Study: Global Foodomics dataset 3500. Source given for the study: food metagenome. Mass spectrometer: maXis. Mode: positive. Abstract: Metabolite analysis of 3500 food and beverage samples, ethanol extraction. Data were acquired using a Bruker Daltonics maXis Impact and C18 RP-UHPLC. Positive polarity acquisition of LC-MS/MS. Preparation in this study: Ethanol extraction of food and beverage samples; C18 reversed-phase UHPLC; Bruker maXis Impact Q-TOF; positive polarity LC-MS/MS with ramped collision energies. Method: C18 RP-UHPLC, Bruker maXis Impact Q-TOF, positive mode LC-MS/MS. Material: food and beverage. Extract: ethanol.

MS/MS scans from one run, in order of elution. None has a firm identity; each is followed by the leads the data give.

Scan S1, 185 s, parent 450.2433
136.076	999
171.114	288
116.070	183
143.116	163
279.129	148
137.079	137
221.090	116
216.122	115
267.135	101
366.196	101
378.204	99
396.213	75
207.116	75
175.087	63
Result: Reads as magnesium adduct ion (MgC18H39N4O5Cl+). This scan alone may not settle the call.

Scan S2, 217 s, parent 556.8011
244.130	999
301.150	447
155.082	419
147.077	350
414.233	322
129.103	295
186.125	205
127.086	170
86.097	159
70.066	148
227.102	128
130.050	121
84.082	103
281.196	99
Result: Low-mass fragments fit 155.082 C7H11N2O2+, 147.077 C5H11N2O3+, 130.050 C5H8NO3+, 86.097 C5H12N+. Possible markers: 86.097 (leucine or isoleucine immonium). No confident formula. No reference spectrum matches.

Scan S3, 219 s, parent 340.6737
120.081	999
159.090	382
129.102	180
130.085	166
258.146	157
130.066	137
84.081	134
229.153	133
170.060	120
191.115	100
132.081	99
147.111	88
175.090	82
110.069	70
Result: Low-mass fragments fit 132.081 C9H10N+, 120.081 C8H10N+, 84.081 C5H10N+. Possible markers: 120.081 (phenylalanine immonium). No confident formula. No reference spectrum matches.

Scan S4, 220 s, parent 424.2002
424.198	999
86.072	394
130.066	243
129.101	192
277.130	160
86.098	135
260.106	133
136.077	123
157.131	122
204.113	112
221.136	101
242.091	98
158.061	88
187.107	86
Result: Low-mass fragments fit 130.066 C9H8N+, 86.072 C3H8N3+. Possible markers: 130.066 (indole methylene). No confident formula. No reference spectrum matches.

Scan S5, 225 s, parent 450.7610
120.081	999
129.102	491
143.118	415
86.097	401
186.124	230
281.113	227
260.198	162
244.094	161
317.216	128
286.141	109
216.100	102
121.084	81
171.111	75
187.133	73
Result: Low-mass fragments fit 129.102 C6H13N2O+, 120.081 C8H10N+, 86.097 C5H12N+. Possible markers: 120.081 (phenylalanine immonium), 86.097 (leucine or isoleucine immonium). No confident formula. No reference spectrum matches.

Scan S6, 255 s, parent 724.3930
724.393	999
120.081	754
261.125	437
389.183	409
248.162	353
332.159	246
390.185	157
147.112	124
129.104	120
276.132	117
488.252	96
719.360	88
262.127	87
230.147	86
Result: Low-mass fragments fit 120.081 C8H10N+. Possible markers: 120.081 (phenylalanine immonium). No confident formula. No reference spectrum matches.

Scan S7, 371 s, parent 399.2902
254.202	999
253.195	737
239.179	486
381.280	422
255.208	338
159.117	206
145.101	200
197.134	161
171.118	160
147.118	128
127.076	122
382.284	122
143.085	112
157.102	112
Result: C26H39O3+; most likely C26H42O5 as [M+H-2H2O]+. No structure assigned.
Annotated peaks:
m/z 127.076 C7H11O2+
m/z 143.085 C11H11+
m/z 145.101 C11H13+
m/z 147.118 C11H15+
m/z 157.102 C12H13+
m/z 159.117 C12H15+
m/z 253.195 C19H25+
m/z 254.202 C19H26+•
m/z 381.280 C26H37O2+ (H2O lost)

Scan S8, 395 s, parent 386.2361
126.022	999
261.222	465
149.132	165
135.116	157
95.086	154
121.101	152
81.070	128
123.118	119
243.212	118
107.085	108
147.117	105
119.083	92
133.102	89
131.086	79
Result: Tentatively the lipid FA 18:3 amide of taurine (C20H35NO4S, [M+H]+).
Annotated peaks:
m/z 81.070 C6H9+
m/z 95.086 C7H11+
m/z 107.085 C8H11+
m/z 121.101 C9H13+
m/z 123.118 C9H15+
m/z 126.022 C2H8NO3S+
m/z 131.086 C10H11+
m/z 133.102 C10H13+
m/z 147.117 C11H15+
m/z 243.212 C18H27+
m/z 261.222 C18H29O+

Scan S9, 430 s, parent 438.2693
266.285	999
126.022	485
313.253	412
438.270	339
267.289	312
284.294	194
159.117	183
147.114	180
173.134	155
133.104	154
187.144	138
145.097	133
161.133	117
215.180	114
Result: Tentatively the lipid FA 22:5 amide of taurine (C24H39NO4S, [M+H]+).
Annotated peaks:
m/z 126.022 C2H8NO3S+
m/z 159.117 C12H15+
m/z 161.133 C12H17+
m/z 215.180 C16H23+
m/z 266.285 C18H36N+
m/z 313.253 C22H33O+
m/z 438.270 C24H40NO4S+ (precursor)

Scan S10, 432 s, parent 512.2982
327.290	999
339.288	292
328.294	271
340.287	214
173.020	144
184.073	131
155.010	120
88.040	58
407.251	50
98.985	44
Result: Likely the lipid LPS 17:0 (C23H46NO9P, [M+H]+).
Annotated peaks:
m/z 88.040 C3H6NO2+
m/z 98.985 H4O4P+
m/z 155.010 C3H8O5P+
m/z 173.020 C3H10O6P+
m/z 184.073 C5H15NO4P+
m/z 327.290 C20H39O3+
m/z 340.287 C20H38NO3+
